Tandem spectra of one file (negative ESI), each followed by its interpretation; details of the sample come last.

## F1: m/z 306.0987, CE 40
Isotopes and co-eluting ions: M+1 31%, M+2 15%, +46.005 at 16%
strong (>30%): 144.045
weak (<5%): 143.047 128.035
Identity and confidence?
Best ion formula, uncertain: C15H16NO6-. Eluted at 283 s.
Ranked candidates for C15H17NO6 [M-H]-: beta-glucosyl-8-hydroxyquinoline, OCC1OC(Oc2cccc3cccnc23)C(O)C(O)C1O 0.25; none of these 0.75
Peaks: m/z 144.045 C9H6NO-

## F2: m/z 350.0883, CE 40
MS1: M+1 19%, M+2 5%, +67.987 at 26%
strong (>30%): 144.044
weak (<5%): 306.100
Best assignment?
Best ion formula, uncertain: C16H16NO8-. This scan alone may not settle the call. Eluted at 282 s.
Peaks: m/z 144.044 C9H6NO-

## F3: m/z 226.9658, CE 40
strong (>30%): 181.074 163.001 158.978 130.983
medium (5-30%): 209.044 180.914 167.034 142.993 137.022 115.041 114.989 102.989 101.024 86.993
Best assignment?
Reads as inorganic or metal-containing ion. The spectrum may be mixed. Eluted at 282 s.

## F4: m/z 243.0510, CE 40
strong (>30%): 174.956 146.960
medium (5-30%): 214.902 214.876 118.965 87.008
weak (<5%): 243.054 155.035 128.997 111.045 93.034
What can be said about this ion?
Reads as inorganic or metal-containing ion. The spectrum may be mixed. Eluted at 283 s.

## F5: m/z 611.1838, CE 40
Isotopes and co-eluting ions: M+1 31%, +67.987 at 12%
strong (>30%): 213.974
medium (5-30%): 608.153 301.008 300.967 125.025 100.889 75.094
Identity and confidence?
Best ion formula, uncertain: C24H35O18-. This scan alone may not settle the call. Eluted at 282 s.
Peaks: m/z 300.967 C6H5O14-

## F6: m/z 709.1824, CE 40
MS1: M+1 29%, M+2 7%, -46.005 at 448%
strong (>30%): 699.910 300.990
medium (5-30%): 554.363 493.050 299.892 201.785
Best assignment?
The ion is C26H36F3O19-. This ion alone may not settle the call. Eluted at 281 s.

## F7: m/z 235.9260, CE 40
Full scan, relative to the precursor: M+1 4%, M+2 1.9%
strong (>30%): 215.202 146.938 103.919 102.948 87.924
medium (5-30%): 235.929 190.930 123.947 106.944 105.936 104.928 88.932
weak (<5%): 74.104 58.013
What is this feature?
Reads as inorganic or metal-containing ion. Eluted at 281 s.

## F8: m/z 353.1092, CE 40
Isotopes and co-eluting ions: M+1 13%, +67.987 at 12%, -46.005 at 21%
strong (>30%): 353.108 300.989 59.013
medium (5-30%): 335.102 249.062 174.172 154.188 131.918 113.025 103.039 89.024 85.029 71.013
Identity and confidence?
Best ion formula, uncertain: C13H21O11-. This scan alone may not settle the call. Eluted at 281 s.

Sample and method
Source: Triticum aestivum
Instrument: Thermo Q Exactive HF-X Orbitrap
Extract: 80% methanol
Strain: Zhengmai 7698
Method: negative polarity, C18
Material: grain
Run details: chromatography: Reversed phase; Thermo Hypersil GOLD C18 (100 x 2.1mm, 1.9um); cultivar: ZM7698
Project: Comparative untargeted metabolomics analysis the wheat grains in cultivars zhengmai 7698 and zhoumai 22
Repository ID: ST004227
